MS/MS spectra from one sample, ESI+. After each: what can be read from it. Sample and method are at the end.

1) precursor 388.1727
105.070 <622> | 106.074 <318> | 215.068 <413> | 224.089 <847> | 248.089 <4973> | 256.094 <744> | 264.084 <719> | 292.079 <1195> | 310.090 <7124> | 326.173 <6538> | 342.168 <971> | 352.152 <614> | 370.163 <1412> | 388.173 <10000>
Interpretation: Ion C19H27NNaO6+, likely [M+Na]+ of C19H27NO6; structure open. Observed at 821 s.
Candidates for C19H27NO6 [M+Na]+, with the chance of each: Harzianic acid, CCCC=CC=CC(O)=C1C(=O)C(CC(O)(C(=O)O)C(C)C)N(C)C1=O (0.44) | CCCC=CC=CC(O)=C1C(=O)NC(CC(O)(C(=O)O)C(C)CC)C1=O (in silico) (0.03) | something else (0.53)
Peak formulas, by exact mass: 105.070: C8H9+ | 215.068: C11H12NaO3+ | 224.089: C9H15NNaO4+ | 248.089: C11H15NNaO4+ | 256.094: C13H15NNaO3+ | 264.084: C11H15NNaO5+ | 326.173: C17H26O6+• | 342.168: C18H25NNaO4+ (loss of CH2O2) | 370.163: C19H25NNaO5+ (loss of H2O) | 388.173: C19H27NNaO6+ precursor

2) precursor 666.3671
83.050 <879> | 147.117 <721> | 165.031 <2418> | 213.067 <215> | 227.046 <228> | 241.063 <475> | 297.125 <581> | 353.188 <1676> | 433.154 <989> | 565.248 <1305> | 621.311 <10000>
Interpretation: Neutral losses: C2H7N to 621.311. By mass alone: 147.117 C11H15+, 83.050 C5H7O+. Observed at 823 s.

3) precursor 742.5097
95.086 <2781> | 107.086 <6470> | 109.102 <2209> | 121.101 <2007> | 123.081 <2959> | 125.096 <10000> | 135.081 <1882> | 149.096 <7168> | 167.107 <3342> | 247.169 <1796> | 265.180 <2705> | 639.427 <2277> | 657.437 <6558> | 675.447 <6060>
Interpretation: Tentatively Nigericin, COC1CC(CC2CCC(C)C(C(C)C(=O)O)O2)OC2(OC(C)(C3CCC(C)(C4OC(C5OC(O)(CO)C(C)CC5C)CC4C)O3)CC2C)C1C (C40H68O11, [M+NH4]+). Observed at 824 s.
Candidates for C40H68O11 [M+NH4]+, with the chance of each: Nigericin, COC1CC(CC2CCC(C)C(C(C)C(=O)O)O2)OC2(OC(C)(C3CCC(C)(C4OC(C5OC(O)(CO)C(C)CC5C)CC4C)O3)CC2C)C1C (0.52) | Abierixin, COC1CC(CC(O)CCC(C)C=C(C)C(=O)O)OC2(OC(C)(C3CCC(C)(C4OC(C5OC(O)(CO)C(C)CC5C)CC4C)O3)CC2C)C1C (0.12) | CC1CC(C)C(O)(CO)OC1C1CC(C)C(C2(C)CCC(C3(C)CC(C)C4(OC(CC5CCC(C)C(C(C)C(=O)O)O5)CC(CO)C4C)O3)O2)O1 (0.04) | something else (0.32)
Peak formulas, by exact mass: 95.086: C7H11+ | 107.086: C8H11+ | 109.102: C8H13+ | 121.101: C9H13+ | 123.081: C8H11O+ | 125.096: C8H13O+ | 135.081: C9H11O+ | 149.096: C10H13O+ | 167.107: C10H15O2+ | 265.180: C16H25O3+ | 639.427: C39H59O7+ | 657.437: C39H61O8+ (loss of CH11NO3) | 675.447: C39H63O9+ (loss of CH9NO2)

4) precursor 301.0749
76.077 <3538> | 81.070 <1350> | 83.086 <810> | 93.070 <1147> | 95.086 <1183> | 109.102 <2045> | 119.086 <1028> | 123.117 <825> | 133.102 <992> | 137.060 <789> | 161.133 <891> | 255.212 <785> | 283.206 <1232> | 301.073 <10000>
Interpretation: By mass alone: 161.133 C12H17+, 133.102 C10H13+, 123.117 C9H15+, 119.086 C9H11+, 109.102 C8H13+, 95.086 C7H11+, 93.070 C7H9+, 83.086 C6H11+, 81.070 C6H9+. Observed at 826 s.

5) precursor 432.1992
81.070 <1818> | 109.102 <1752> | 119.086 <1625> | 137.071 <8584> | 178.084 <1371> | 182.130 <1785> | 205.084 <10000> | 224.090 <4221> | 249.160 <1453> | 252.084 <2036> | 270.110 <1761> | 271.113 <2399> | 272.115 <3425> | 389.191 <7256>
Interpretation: By mass alone: 137.071 C7H9N2O+, 119.086 C9H11+, 109.102 C8H13+, 81.070 C6H9+. Observed at 827 s.

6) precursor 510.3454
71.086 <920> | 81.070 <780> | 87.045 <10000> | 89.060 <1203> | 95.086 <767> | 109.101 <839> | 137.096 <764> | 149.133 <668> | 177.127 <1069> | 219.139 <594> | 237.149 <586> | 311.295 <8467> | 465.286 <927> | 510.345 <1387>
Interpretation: By mass alone: 149.133 C11H17+, 137.096 C9H13O+, 109.101 C8H13+, 95.086 C7H11+, 89.060 C4H9O2+, 87.045 C4H7O2+, 81.070 C6H9+. Observed at 827 s.

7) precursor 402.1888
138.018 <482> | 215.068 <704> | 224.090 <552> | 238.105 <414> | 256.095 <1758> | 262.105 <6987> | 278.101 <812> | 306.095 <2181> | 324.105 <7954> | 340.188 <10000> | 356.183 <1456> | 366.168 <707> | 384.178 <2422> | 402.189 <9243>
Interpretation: Tentatively Homoharzianic acid, CCCC=CC=CC(O)=C1C(=O)C(CC(O)(C(=O)O)C(C)CC)N(C)C1=O or a related isomer (C20H29NO6, [M+Na]+). Observed at 829 s.
Candidates for C20H29NO6 [M+Na]+, with the chance of each: Homoharzianic acid, CCCC=CC=CC(O)=C1C(=O)C(CC(O)(C(=O)O)C(C)CC)N(C)C1=O (0.37) | something else (0.63)
Peak formulas, by exact mass: 138.018: C6H4NO3+ | 215.068: C11H12NaO3+ | 224.090: C9H15NNaO4+ | 238.105: C10H17NNaO4+ | 256.095: C13H15NNaO3+ | 262.105: C12H17NNaO4+ | 278.101: C12H17NNaO5+ | 306.095: C13H17NNaO6+ (loss of C7H12) | 340.188: C19H27NNaO3+ (loss of CH2O3) | 384.178: C20H27NNaO5+ (loss of H2O) | 402.189: C20H29NNaO6+ precursor

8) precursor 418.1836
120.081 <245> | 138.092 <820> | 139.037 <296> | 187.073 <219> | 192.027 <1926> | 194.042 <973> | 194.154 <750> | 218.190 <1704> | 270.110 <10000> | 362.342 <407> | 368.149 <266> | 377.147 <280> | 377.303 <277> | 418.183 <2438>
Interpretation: Ion C20H29NNaO7+, likely [M+Na]+ of C20H29NO7; structure open. Observed at 830 s.
Peak formulas, by exact mass: 138.092: C8H12NO+ | 192.027: C7H7NNaO4+ | 194.042: C7H9NNaO4+ | 194.154: C12H20NO+ | 218.190: C15H24N+ | 270.110: C14H17NNaO3+ | 418.183: C20H29NNaO7+ precursor

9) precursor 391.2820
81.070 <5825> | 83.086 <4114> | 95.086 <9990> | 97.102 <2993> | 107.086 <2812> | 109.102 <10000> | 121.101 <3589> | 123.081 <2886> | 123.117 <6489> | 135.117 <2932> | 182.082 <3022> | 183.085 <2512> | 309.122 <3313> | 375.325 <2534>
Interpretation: By mass alone: 135.117 C10H15+, 123.117 C9H15+, 123.081 C8H11O+, 121.101 C9H13+, 109.102 C8H13+, 107.086 C8H11+, 97.102 C7H13+, 95.086 C7H11+, 83.086 C6H11+, 81.070 C6H9+. Observed at 831 s.

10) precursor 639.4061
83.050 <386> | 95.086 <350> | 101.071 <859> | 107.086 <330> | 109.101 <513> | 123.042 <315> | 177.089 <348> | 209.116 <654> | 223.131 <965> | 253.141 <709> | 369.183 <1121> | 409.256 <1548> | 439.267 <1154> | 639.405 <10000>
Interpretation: By mass alone: 109.101 C8H13+, 107.086 C8H11+, 101.071 C4H9N2O+, 95.086 C7H11+, 83.050 C5H7O+. Observed at 832 s.

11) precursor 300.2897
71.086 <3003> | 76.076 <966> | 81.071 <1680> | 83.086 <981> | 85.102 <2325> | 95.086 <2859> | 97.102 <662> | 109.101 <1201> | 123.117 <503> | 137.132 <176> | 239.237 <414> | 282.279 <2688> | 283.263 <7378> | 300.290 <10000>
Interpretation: Likely Palmitoylethanolamide, CCCCCCCCCCCCCCCC(=O)NCCO or a close isomer (C18H37NO2, [M+H]+). Class: Organonitrogen compounds. Observed at 832 s.
Candidates for C18H37NO2 [M+H]+, with the chance of each: Palmitoylethanolamide, CCCCCCCCCCCCCCCC(=O)NCCO (0.75) | 2-aminoethyl hexadecanoate, CCCCCCCCCCCCCCCC(=O)OCCN (0.04) | something else (0.21)
Peak formulas, by exact mass: 71.086: C5H11+ | 76.076: C3H10NO+ | 81.071: C6H9+ | 83.086: C6H11+ | 85.102: C6H13+ | 95.086: C7H11+ | 97.102: C7H13+ | 109.101: C8H13+ | 123.117: C9H15+ | 239.237: C16H31O+ (loss of C2H7NO) | 282.279: C18H36NO+ (loss of H2O) | 283.263: C18H35O2+ (loss of NH3) | 300.290: C18H38NO2+ precursor

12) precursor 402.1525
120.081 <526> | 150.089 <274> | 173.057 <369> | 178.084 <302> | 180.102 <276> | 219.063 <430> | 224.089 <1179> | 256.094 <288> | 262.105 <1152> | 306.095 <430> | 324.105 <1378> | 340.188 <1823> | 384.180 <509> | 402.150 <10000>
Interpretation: Neutral losses: C6H6 to 324.105, C6H10O4 to 256.094. By mass alone: 120.081 C8H10N+. Often a marker: 120.081 (phenylalanine immonium); isomers are possible. Observed at 834 s.

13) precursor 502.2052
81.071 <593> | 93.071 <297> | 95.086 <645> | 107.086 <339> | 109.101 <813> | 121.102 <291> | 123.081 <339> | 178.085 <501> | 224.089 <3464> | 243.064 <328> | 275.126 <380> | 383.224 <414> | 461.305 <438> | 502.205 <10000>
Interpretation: Ranked ion formulas (unconfirmed): C19H37NO12P+ (79% of fragment height). By mass alone: 123.081 C8H11O+, 121.102 C9H13+, 109.101 C8H13+, 107.086 C8H11+, 95.086 C7H11+. Observed at 836 s.

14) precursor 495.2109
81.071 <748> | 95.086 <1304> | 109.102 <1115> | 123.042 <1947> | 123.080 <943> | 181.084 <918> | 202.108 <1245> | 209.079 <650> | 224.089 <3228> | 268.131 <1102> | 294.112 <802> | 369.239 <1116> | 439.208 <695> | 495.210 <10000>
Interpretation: By mass alone: 123.080 C8H11O+, 109.102 C8H13+, 95.086 C7H11+. Observed at 836 s.

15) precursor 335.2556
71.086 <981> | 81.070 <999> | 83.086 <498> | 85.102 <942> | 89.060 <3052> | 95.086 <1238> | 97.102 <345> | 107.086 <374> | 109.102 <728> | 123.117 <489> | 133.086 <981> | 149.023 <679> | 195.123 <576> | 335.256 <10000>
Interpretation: Best ion formula, uncertain: C19H36NaO3+. Another ion of the same compound would help confirm this. Observed at 837 s.
Peak formulas, by exact mass: 71.086: C5H11+ | 81.070: C6H9+ | 83.086: C6H11+ | 85.102: C6H13+ | 95.086: C7H11+ | 97.102: C7H13+ | 107.086: C8H11+ | 109.102: C8H13+ | 123.117: C9H15+ | 335.256: C19H36NaO3+ precursor

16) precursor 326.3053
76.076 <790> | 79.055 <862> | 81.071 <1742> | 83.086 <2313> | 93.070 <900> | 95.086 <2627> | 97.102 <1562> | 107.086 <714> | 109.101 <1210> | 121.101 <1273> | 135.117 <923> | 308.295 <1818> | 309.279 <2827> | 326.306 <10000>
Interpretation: A weak lead: NAE 18:1, C20H39NO2, [M+H]+. Observed at 838 s.
Peak formulas, by exact mass: 76.076: C3H10NO+ | 79.055: C6H7+ | 81.071: C6H9+ | 83.086: C6H11+ | 93.070: C7H9+ | 95.086: C7H11+ | 97.102: C7H13+ | 107.086: C8H11+ | 109.101: C8H13+ | 121.101: C9H13+ | 135.117: C10H15+ | 308.295: C20H38NO+ (loss of H2O) | 309.279: C20H37O2+ (loss of NH3) | 326.306: C20H40NO2+ precursor

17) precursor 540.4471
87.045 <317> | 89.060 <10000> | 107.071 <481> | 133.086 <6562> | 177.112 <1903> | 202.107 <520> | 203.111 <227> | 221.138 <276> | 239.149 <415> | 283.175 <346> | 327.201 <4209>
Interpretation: Tentatively CCCCCCCCCCCCCCOCCOCCOCCOCCOCCOCCOCCO or a related isomer (C28H58O8, [M+NH4]+). Class: Organooxygen compounds. Observed at 839 s.
Candidates for C28H58O8 [M+NH4]+, with the chance of each: CCCCCCCCCCCCCCOCCOCCOCCOCCOCCOCCOCCO (0.60) | something else (0.40)
Peak formulas, by exact mass: 107.071: C4H11O3+ | 202.107: C9H16NO4+ | 239.149: C10H23O6+ | 327.201: C14H31O8+

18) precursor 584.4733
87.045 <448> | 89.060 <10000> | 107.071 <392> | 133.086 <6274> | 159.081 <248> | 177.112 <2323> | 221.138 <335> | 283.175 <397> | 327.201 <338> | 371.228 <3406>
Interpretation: Tentatively CCCCCCCCCCCCCCOCCOCCOCCOCCOCCOCCOCCOCCO or a related isomer (C30H62O9, [M+NH4]+). Class: Organooxygen compounds. Observed at 840 s.
Candidates for C30H62O9 [M+NH4]+, with the chance of each: CCCCCCCCCCCCCCOCCOCCOCCOCCOCCOCCOCCOCCO (0.60) | something else (0.40)
Peak formulas, by exact mass: 87.045: C4H7O2+ | 89.060: C4H9O2+ | 133.086: C6H13O3+ | 177.112: C8H17O4+ | 371.228: C16H35O9+

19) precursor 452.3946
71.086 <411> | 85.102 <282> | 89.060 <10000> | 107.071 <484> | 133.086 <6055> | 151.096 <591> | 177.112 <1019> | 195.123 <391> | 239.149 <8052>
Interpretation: Likely CCCCCCCCCCCCCCOCCOCCOCCOCCOCCO or a close isomer (C24H50O6, [M+NH4]+). Class: Organooxygen compounds. Observed at 841 s.
Candidates for C24H50O6 [M+NH4]+, with the chance of each: CCCCCCCCCCCCCCOCCOCCOCCOCCOCCO (0.75) | something else (0.25)
Peak formulas, by exact mass: 71.086: C5H11+ | 107.071: C4H11O3+ | 151.096: C6H15O4+ | 239.149: C10H23O6+

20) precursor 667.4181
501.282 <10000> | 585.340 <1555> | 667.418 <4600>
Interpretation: Best ion formula, uncertain: C38H60NaO8+. Observed at 842 s.
Peak formulas, by exact mass: 501.282: C27H42NaO7+ | 585.340: C32H50NaO8+ (loss of C6H10) | 667.418: C38H60NaO8+ precursor

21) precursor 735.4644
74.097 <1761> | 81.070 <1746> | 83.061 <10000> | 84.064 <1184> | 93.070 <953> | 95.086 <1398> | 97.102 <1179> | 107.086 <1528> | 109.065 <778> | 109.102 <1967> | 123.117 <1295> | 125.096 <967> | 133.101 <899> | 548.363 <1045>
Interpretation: Ranked ion formulas (unconfirmed): C36H67N2O13+ (84% of fragment height). By mass alone: 133.101 C10H13+, 125.096 C8H13O+, 123.117 C9H15+, 109.102 C8H13+, 109.065 C7H9O+, 107.086 C8H11+, 97.102 C7H13+, 95.086 C7H11+, 93.070 C7H9+, 83.061 C4H7N2+, 81.070 C6H9+, 74.097 C4H12N+. Observed at 848 s.

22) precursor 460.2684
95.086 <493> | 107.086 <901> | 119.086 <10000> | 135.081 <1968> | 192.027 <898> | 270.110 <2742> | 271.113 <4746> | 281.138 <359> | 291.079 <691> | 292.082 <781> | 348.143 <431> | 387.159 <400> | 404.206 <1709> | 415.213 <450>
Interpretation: Ion C25H35N5NaO2+, likely [M+Na]+ of C25H35N5O2; structure open. Observed at 850 s.
Candidates for C25H35N5O2 [M+Na]+, with the chance of each: N=C(N)c1ccc(OCCCC2CCN(CCCOc3ccc(C(=N)N)cc3)CC2)cc1 (0.15) | something else (0.85)
Peak formulas, by exact mass: 95.086: C7H11+ | 107.086: C8H11+ | 119.086: C9H11+ | 135.081: C9H11O+ | 270.110: C12H15N4NaO2+• | 292.082: C13H11N5NaO2+ | 348.143: C17H19N5NaO2+ | 404.206: C21H27N5NaO2+ (loss of C4H8) | 415.213: C23H28N4NaO2+ (loss of C2H7N)

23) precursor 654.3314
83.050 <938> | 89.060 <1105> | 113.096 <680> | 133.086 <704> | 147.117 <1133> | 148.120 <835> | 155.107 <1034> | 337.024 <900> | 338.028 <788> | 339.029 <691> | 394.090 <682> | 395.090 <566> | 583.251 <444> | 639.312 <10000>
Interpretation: Best ion formula, uncertain: C33H54NO8P2+. This scan alone may not settle the call. Observed at 851 s.
Peak formulas, by exact mass: 83.050: C5H7O+ | 113.096: C7H13O+ | 147.117: C11H15+ | 155.107: C9H15O2+ | 337.024: C11H15O8P2+ | 639.312: C32H51NO8P2+•

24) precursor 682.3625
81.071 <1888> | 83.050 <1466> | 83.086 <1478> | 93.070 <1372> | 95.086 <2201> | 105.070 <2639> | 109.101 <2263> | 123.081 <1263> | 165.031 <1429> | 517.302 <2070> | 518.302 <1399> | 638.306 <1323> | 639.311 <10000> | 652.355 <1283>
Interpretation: Neutral losses: CH2O to 652.355. By mass alone: 123.081 C8H11O+, 109.101 C8H13+, 105.070 C8H9+, 95.086 C7H11+, 93.070 C7H9+, 83.086 C6H11+, 83.050 C5H7O+. Observed at 852 s.

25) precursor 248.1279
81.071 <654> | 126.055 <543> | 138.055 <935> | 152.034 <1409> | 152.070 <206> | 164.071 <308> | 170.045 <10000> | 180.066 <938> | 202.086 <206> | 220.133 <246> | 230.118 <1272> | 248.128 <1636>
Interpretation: The ion is C14H18NO3+. Much of the strong signal is not assigned to this ion. Observed at 852 s.

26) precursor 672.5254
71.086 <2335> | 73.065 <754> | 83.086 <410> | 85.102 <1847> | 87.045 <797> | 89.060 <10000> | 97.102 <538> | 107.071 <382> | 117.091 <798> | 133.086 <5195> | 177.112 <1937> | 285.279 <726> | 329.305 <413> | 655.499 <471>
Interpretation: Tentatively CCCCCCCCCCCCCCOCCOCCOCCOCCOCCOCCOCCOCCOCCOCCO or a related isomer (C34H70O11, [M+NH4]+). Class: Organooxygen compounds. Observed at 852 s.
Candidates for C34H70O11 [M+NH4]+, with the chance of each: CCCCCCCCCCCCCCOCCOCCOCCOCCOCCOCCOCCOCCOCCOCCO (0.58) | something else (0.42)
Peak formulas, by exact mass: 71.086: C5H11+ | 73.065: C4H9O+ | 83.086: C6H11+ | 85.102: C6H13+ | 87.045: C4H7O2+ | 89.060: C4H9O2+ | 97.102: C7H13+ | 117.091: C6H13O2+ | 133.086: C6H13O3+ | 177.112: C8H17O4+ | 285.279: C18H37O2+ | 655.499: C34H71O11+ (loss of NH3)

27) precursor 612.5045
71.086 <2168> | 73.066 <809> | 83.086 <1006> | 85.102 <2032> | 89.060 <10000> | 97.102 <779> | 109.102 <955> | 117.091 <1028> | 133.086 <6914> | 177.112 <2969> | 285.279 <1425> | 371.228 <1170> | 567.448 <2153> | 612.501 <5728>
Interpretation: Neutral losses: C2H7N to 567.448. By mass alone: 133.086 C6H13O3+, 117.091 C6H13O2+, 109.102 C8H13+, 97.102 C7H13+, 89.060 C4H9O2+, 85.102 C6H13+, 83.086 C6H11+, 71.086 C5H11+. Often a marker: 133.086 (polyethylene glycol unit), 89.060 (polyethylene glycol unit); isomers are possible. Observed at 856 s.

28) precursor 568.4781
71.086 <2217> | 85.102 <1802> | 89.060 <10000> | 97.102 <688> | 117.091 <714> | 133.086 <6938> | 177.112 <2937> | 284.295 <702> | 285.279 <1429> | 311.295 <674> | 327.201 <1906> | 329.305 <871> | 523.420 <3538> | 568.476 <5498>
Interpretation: By mass alone: 133.086 C6H13O3+, 117.091 C6H13O2+, 97.102 C7H13+, 89.060 C4H9O2+, 85.102 C6H13+. Often a marker: 133.086 (polyethylene glycol unit), 89.060 (polyethylene glycol unit); isomers are possible. Observed at 857 s.

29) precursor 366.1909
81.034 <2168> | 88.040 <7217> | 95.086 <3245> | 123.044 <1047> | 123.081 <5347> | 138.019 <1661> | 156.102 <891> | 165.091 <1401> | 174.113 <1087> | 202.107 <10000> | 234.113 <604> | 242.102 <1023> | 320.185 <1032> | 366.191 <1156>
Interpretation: Tentatively Harzianic acid, CCCC=CC=CC(O)=C1C(=O)C(CC(O)(C(=O)O)C(C)C)N(C)C1=O (C19H27NO6, [M+H]+). Observed at 858 s.
Candidates for C19H27NO6 [M+H]+, with the chance of each: Harzianic acid, CCCC=CC=CC(O)=C1C(=O)C(CC(O)(C(=O)O)C(C)C)N(C)C1=O (0.54) | something else (0.46)
Peak formulas, by exact mass: 81.034: C5H5O+ | 88.040: C3H6NO2+ | 95.086: C7H11+ | 123.044: C7H7O2+ | 123.081: C8H11O+ | 138.019: C6H4NO3+ | 156.102: C8H14NO2+ | 165.091: C10H13O2+ | 174.113: C8H16NO3+ | 202.107: C9H16NO4+ | 234.113: C13H16NO3+ | 242.102: C11H16NO5+ | 366.191: C19H28NO6+ precursor

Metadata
Organism listed for the study: Streptomyces
Instrument: Q Exactive
Extract: methanol
Data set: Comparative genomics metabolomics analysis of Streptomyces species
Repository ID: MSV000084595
